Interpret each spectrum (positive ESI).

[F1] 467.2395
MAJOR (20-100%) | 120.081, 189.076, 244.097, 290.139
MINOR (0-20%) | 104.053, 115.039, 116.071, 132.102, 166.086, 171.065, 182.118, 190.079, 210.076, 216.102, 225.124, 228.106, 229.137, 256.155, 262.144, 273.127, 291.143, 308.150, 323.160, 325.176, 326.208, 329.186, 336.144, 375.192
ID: Ion C23H35N2O8+, likely [M+H]+ of C23H34N2O8; structure open. Estimated probability 0.90. Retention time: 4.0 min.
Fragment ions: 115.039 = C5H7O3+; 116.071 = C5H10NO2+; 189.076 = C8H13O5+; 210.076 = C10H12NO4+; 216.102 = C13H14NO2+; 244.097 = C14H14NO3+; 256.155 = C13H22NO4+; 273.127 = C20H17O+; 290.139 = C16H20NO4+; 325.176 = C16H25N2O5+; 329.186 = C19H25N2O3+; 336.144 = C17H22NO6+; 375.192 = C20H27N2O5+ (loss of C3H8O3)

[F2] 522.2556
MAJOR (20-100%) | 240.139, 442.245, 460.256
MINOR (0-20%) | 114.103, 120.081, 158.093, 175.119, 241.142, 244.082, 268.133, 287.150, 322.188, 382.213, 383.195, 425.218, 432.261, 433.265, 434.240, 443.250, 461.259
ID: Small ions: 158.093 C6H12N3O2+, 114.103 C5H12N3+. Retention time: 4.0 min.

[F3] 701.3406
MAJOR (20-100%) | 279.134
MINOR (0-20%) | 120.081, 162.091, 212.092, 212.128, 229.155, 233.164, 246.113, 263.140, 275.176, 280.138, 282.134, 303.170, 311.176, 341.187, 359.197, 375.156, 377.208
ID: Ranked ion formulas (unconfirmed): C41H47F2N2O6+ (score 0.84, explains 100%). Top candidate: [M+H]+ of C41H46F2N2O6. If C41H47F2N2O6+: main product ions: 275.176 C16H23N2O2+, 212.092 C10H14NO4+, 162.091 C10H12NO+. Retention time: 4.0 min.

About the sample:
Organism or sample type: Methylibium sp. YR605
Instrument: Q Exactive
Preparation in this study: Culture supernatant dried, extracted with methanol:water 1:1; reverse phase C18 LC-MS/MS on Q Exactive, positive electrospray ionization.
Strain: Methylibium sp. YR605
Medium: R2A
Material: culture supernatant
Extract: methanol-water (1:1)
Method: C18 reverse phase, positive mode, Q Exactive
Dataset: Populus trees 153 microbial isolates
Repository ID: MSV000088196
